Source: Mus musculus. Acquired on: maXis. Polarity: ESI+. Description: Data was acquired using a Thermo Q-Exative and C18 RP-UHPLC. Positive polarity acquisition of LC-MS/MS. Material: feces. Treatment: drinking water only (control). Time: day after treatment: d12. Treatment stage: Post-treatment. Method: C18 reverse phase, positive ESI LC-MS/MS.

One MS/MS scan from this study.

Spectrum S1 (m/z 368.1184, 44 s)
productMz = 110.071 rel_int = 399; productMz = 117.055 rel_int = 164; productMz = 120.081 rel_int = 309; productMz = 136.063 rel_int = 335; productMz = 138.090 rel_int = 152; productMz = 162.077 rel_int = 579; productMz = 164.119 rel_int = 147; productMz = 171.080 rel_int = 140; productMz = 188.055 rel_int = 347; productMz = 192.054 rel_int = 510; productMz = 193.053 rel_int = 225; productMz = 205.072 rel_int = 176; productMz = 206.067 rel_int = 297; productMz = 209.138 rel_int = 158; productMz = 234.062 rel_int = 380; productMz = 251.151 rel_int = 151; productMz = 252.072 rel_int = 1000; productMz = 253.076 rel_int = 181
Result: Ion C14H18N5O7+, likely [M+H]+ of C14H17N5O7; structure open.
Assigned peaks: 252.072 = C9H10N5O4+; 234.062 = C9H8N5O3+; 206.067 = C8H8N5O2+; 205.072 = C9H9N4O2+; 192.054 = C9H8N2O3+•; 188.055 = C7H10NO5+; 138.090 = C8H12NO+; 136.063 = C5H6N5+; 120.081 = C8H10N+; 117.055 = C5H9O3+; 110.071 = C5H8N3+
Candidates for C14H17N5O7 [M+H]+, with the chance of each: O=C(O)CC(Nc1ncnc2c1ncn2C1CC(O)C(CO)O1)C(=O)O (in silico), p=12%; not listed, p=88%
